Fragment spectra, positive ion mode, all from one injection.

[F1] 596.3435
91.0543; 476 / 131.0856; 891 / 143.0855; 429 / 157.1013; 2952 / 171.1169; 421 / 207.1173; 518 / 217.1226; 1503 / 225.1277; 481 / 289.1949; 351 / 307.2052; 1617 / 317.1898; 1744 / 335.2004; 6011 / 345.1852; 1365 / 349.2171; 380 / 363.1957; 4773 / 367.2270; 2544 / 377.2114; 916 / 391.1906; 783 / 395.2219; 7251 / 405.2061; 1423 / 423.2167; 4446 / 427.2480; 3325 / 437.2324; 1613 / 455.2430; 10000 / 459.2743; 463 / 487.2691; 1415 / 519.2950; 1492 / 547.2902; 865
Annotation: Small ions: 157.1013 C12H13+, 131.0856 C10H11+. No formula scored well. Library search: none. RT 340 s.

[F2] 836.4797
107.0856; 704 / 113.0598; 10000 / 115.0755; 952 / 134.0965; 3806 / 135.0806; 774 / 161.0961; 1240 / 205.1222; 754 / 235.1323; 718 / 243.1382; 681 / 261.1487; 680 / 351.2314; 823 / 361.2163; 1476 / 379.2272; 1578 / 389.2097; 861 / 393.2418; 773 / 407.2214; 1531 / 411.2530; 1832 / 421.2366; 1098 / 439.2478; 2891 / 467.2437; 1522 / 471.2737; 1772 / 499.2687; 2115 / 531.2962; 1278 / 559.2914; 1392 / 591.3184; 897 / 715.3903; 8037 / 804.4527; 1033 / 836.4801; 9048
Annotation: Mass differences fit CH4O to 804.4527. Small ions: 135.0806 C9H11O+, 134.0965 C9H12N+, 115.0755 C6H11O2+, 113.0598 C6H9O2+, 107.0856 C8H11+. No formula scored well. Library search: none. RT 343 s.

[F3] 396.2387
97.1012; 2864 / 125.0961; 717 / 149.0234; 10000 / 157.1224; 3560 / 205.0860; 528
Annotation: Ion formula probably C21H34NO6+. RT 338 s.
Annotated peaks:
97.1012: C7H13+
125.0961: C8H13O+
149.0234: C8H5O3+
157.1224: C9H17O2+
205.0860: C12H13O3+

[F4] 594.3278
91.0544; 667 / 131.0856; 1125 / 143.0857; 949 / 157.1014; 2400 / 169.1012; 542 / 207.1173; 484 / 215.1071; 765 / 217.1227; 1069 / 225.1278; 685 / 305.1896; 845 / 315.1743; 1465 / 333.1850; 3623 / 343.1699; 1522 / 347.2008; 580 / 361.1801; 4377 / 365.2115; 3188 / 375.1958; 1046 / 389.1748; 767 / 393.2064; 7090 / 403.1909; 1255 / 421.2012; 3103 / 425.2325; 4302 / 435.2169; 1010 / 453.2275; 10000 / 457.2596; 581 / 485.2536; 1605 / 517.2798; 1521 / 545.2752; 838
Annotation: Small ions: 169.1012 C13H13+, 157.1014 C12H13+, 143.0857 C11H11+, 131.0856 C10H11+, 91.0544 C7H7+. No formula scored well. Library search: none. RT 339 s.

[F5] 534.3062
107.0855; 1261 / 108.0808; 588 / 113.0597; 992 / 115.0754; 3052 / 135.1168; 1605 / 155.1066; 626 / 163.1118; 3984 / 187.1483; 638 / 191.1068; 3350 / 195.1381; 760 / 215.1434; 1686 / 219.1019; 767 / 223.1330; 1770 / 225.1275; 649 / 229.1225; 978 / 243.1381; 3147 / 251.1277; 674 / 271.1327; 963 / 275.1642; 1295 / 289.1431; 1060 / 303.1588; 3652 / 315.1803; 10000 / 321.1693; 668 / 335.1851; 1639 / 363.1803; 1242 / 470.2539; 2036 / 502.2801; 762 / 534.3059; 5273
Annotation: Ion formula probably C29H44NO8+. RT 341 s.
Annotated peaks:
107.0855: C8H11+
108.0808: C7H10N+
113.0597: C6H9O2+
115.0754: C6H11O2+
135.1168: C10H15+
155.1066: C9H15O2+
163.1118: C11H15O+
187.1483: C14H19+
191.1068: C12H15O2+
195.1381: C12H19O2+
215.1434: C15H19O+
219.1019: C13H15O3+
223.1330: C13H19O3+
225.1275: C16H17O+
229.1225: C15H17O2+
243.1381: C16H19O2+
251.1277: C14H19O4+
271.1327: C17H19O3+
275.1642: C17H23O3+
289.1431: C17H21O4+
303.1588: C18H23O4+
315.1803: C16H27O6+
321.1693: C18H25O5+
335.1851: C19H27O5+
363.1803: C20H27O6+
470.2539: C27H36NO6+ (C2H8O2 lost)
502.2801: C28H40NO7+ (CH4O lost)
534.3059: C29H44NO8+ precursor

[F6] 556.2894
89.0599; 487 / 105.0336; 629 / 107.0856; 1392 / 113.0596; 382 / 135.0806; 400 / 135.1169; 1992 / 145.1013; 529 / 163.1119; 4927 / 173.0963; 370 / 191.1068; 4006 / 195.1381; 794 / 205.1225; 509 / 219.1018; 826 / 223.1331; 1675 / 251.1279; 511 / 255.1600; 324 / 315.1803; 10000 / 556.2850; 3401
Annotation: Ion formula probably C29H43NNaO8+. Another ion of the same compound would help confirm this. RT 341 s.
Annotated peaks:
105.0336: C7H5O+
107.0856: C8H11+
135.0806: C9H11O+
135.1169: C10H15+
145.1013: C11H13+
163.1119: C11H15O+
191.1068: C12H15O2+
195.1381: C12H19O2+
205.1225: C13H17O2+
219.1018: C13H15O3+
223.1331: C13H19O3+
251.1279: C14H19O4+
315.1803: C16H27O6+
556.2850: C29H43NNaO8+ precursor

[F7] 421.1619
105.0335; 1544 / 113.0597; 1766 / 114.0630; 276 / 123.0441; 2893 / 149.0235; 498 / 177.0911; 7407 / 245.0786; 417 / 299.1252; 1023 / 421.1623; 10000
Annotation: Small ions: 123.0441 C7H7O2+, 113.0597 C6H9O2+. Candidate ion formulas, none certain: C18H30O9P+ 0.43; C23H26NaO6+ 0.33. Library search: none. RT 344 s.

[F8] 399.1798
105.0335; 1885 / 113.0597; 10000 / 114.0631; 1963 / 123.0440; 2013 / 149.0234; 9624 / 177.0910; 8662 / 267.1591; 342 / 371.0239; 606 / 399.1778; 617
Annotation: Candidate ion formulas, none certain: C23H27O6+ 0.84. If C23H27O6+: main product ions: 177.0910 C11H13O2+, 149.0234 C8H5O3+, 123.0440 C7H7O2+, 113.0597 C6H9O2+, 105.0335 C7H5O+. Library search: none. RT 343 s.

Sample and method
Organism or sample type: Homo sapiens
Acquired on: Q Exactive
Run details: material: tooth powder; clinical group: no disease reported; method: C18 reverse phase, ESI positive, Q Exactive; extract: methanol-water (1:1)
Title: phase2 1000 teeth
